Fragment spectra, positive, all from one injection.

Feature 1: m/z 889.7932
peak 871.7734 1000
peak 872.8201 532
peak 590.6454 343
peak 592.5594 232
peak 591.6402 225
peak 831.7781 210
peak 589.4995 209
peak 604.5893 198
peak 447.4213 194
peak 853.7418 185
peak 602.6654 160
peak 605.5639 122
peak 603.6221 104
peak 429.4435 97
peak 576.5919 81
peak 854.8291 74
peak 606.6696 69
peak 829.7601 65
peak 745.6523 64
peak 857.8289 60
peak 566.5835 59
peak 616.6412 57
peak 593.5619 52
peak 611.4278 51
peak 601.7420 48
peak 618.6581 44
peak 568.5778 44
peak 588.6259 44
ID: Best ion formula, uncertain: C55H105N2O6+. This ion alone may not settle the call. It comes off at 27.9 min.

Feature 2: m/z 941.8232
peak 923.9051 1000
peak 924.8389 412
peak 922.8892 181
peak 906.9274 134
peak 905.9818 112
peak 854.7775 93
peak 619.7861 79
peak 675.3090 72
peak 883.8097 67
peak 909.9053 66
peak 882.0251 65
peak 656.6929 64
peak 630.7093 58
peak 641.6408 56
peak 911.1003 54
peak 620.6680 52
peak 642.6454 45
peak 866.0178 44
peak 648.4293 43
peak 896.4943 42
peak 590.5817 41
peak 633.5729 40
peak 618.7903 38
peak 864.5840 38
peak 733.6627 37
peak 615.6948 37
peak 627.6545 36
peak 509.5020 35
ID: Best ion formula, uncertain: C59H109N2O6+. This ion alone may not settle the call. It comes off at 27.9 min.

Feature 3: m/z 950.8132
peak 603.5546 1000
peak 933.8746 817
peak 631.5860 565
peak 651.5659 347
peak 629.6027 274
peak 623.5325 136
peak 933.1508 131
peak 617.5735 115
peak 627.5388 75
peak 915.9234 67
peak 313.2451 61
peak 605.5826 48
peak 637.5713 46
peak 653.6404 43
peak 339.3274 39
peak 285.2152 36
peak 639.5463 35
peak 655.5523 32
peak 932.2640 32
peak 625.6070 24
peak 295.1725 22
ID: Best ion formula, uncertain: C61H108NO6+. It comes off at 27.9 min.
Peak assignments: 653.6404 = C42H85O4+; 651.5659 = C44H75O3+; 631.5860 = C38H79O6+; 617.5735 = C40H75NO3+•; 605.5826 = C40H77O3+; 603.5546 = C36H75O6+

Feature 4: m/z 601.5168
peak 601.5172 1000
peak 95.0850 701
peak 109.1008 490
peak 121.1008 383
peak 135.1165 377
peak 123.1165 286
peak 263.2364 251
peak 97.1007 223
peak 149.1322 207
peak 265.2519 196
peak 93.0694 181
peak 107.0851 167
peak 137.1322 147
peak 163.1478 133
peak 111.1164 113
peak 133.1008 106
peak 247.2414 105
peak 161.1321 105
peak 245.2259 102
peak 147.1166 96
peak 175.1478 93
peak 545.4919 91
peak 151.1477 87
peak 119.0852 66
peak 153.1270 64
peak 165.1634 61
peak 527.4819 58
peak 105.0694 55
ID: Best ion formula, uncertain: C39H69O4+. (p = 0.85). It comes off at 28.0 min.
Peak assignments: 601.5172 = C39H69O4+ precursor; 545.4919 = C36H65O3+ loss of C3H4O; 527.4819 = C36H63O2+ loss of C3H6O2; 265.2519 = C18H33O+; 263.2364 = C18H31O+; 247.2414 = C18H31+; 245.2259 = C18H29+; 175.1478 = C13H19+; 165.1634 = C12H21+; 163.1478 = C12H19+; 161.1321 = C12H17+; 153.1270 = C10H17O+; 151.1477 = C11H19+; 149.1322 = C11H17+; 147.1166 = C11H15+; 137.1322 = C10H17+; 135.1165 = C10H15+; 133.1008 = C10H13+; 123.1165 = C9H15+; 121.1008 = C9H13+; 119.0852 = C9H11+; 111.1164 = C8H15+; 109.1008 = C8H13+; 107.0851 = C8H11+; 105.0694 = C8H9+; 97.1007 = C7H13+; 95.0850 = C7H11+; 93.0694 = C7H9+

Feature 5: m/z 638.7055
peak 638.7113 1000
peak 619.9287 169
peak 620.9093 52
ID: Likely inorganic or metal-containing ion. This scan alone may not settle the call. (p = 0.78). It comes off at 28.0 min.

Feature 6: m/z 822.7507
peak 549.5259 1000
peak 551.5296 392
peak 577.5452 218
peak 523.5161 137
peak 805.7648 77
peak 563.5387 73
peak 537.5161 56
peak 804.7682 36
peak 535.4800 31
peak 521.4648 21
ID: Composition C51H100NO6+; not identified further. This scan alone may not settle the call. It comes off at 28.0 min.

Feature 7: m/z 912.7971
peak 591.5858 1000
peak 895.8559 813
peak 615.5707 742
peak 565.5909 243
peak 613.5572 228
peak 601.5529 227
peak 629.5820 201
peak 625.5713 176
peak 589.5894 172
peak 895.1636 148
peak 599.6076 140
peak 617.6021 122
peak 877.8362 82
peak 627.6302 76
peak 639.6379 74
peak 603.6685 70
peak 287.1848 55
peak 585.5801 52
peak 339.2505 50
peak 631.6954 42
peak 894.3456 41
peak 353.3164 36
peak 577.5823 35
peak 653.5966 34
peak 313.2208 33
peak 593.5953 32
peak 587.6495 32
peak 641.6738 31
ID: Best ion formula, uncertain: C58H106NO6+. It comes off at 28.0 min.
Peak assignments: 629.5820 = C42H77O3+; 617.6021 = C45H77+; 615.5707 = C41H75O3+; 601.5529 = C40H73O3+; 591.5858 = C43H75+; 589.5894 = C40H77O2+; 585.5801 = C37H77O4+; 565.5909 = C38H77O2+; 339.2505 = C20H35O4+; 287.1848 = C15H27O5+

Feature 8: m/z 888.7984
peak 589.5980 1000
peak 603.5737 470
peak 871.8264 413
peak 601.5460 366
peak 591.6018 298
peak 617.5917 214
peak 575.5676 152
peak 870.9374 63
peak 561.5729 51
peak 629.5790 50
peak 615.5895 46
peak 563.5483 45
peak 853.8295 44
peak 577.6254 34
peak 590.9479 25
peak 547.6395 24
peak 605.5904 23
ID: Best ion formula, uncertain: C56H106NO6+. It comes off at 28.1 min.

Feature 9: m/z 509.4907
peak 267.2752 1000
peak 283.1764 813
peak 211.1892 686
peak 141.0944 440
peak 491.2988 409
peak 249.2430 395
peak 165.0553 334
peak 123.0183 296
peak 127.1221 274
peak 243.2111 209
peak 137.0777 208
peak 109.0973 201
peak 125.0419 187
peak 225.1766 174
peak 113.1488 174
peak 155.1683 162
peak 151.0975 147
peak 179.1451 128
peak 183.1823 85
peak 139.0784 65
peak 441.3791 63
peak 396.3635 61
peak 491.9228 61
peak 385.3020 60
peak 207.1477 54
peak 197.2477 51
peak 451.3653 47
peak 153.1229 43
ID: Low-mass fragments fit 127.1221 C7H15N2+, 123.0183 C5H3N2O2+. No confident formula. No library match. It comes off at 28.1 min.

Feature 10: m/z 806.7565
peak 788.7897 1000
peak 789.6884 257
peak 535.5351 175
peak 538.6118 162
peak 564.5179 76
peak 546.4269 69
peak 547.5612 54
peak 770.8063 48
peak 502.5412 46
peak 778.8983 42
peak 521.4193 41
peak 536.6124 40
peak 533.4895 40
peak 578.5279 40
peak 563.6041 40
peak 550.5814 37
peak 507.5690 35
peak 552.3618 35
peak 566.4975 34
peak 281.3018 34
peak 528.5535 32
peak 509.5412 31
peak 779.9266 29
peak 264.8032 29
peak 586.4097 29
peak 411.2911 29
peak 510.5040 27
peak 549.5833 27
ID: Best ion formula, uncertain: C51H100NO5+. It comes off at 28.2 min.

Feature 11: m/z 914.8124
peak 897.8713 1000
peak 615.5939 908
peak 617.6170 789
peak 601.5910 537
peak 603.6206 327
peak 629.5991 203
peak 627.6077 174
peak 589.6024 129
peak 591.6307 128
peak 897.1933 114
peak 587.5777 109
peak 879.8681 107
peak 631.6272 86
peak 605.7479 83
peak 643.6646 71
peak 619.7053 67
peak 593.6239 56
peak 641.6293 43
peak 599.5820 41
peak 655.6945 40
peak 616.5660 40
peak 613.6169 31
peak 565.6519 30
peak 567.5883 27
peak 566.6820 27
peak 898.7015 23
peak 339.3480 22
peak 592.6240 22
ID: Best ion formula, uncertain: C58H108NO6+. It comes off at 28.2 min.

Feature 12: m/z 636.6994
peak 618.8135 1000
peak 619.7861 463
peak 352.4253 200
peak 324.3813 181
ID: Likely inorganic or metal-containing ion. (p = 0.80). It comes off at 28.2 min.

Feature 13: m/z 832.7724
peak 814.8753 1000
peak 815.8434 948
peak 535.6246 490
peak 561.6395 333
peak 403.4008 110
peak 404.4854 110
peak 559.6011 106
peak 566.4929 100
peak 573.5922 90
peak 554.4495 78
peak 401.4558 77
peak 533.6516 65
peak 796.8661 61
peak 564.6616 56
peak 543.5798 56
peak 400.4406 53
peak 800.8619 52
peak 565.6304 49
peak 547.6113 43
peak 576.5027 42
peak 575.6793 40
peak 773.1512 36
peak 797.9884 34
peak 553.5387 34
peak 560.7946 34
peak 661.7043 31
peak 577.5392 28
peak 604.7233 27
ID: Best ion formula, uncertain: C53H102NO5+. This scan alone may not settle the call. It comes off at 28.3 min.

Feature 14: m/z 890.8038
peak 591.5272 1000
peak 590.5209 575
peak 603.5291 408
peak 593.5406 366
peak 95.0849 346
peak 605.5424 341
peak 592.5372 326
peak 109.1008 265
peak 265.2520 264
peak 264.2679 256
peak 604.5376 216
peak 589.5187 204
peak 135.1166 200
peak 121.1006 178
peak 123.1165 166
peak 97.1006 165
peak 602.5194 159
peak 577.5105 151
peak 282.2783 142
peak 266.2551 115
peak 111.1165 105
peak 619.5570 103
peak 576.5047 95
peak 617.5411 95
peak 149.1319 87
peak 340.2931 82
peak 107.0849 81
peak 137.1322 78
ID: Composition C56H106NO6+; not identified further. What was isolated is the M+2 isotope of that ion. It comes off at 28.3 min.

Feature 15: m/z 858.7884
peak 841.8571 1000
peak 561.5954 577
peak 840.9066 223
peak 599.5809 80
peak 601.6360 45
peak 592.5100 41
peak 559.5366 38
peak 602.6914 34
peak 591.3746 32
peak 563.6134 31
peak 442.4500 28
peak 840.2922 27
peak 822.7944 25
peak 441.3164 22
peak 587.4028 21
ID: Best ion formula, uncertain: C55H104NO5+. This scan alone may not settle the call. It comes off at 28.3 min.

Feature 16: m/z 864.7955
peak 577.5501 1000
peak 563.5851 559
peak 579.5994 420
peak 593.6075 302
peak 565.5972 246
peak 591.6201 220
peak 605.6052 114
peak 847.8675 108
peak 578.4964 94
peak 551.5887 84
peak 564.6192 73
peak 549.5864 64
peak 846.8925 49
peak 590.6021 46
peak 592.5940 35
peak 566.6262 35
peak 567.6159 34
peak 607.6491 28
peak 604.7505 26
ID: Composition C54H106NO6+; not identified further. This scan alone may not settle the call. It comes off at 28.3 min.

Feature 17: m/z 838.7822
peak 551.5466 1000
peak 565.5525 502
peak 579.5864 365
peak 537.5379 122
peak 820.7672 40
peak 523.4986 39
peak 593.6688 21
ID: Best ion formula, uncertain: C52H104NO6+. It comes off at 28.3 min.

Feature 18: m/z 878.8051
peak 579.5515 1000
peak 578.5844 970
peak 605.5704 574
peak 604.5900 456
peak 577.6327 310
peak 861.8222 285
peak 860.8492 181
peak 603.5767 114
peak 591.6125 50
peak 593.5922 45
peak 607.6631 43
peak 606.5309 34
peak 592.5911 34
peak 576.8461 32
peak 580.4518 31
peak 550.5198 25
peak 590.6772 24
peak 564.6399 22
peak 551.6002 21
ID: Best ion formula, uncertain: C55H106NO6+. What was isolated is the M+2 isotope of that ion. It comes off at 28.4 min.

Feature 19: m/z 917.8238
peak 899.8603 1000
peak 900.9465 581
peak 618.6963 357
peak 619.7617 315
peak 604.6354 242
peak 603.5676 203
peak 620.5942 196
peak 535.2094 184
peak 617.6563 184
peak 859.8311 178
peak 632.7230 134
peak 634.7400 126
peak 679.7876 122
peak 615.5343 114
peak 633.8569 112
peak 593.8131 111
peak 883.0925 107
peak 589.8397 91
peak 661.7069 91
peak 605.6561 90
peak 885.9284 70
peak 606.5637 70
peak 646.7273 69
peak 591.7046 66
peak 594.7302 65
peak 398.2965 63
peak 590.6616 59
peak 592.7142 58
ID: Composition C57H109N2O6+; not identified further. This ion alone may not settle the call. It comes off at 28.4 min.

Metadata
Source given for the study: soil microbial community
Instrument: LTQ Orbitrap Velos Pro
Study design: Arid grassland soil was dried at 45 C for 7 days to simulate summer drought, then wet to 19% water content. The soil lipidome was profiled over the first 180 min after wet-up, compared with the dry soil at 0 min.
Material: arid grassland soil
Method: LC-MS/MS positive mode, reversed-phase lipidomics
Time: 0 min after wet-up
Treatment: dry soil, no rewetting
Title: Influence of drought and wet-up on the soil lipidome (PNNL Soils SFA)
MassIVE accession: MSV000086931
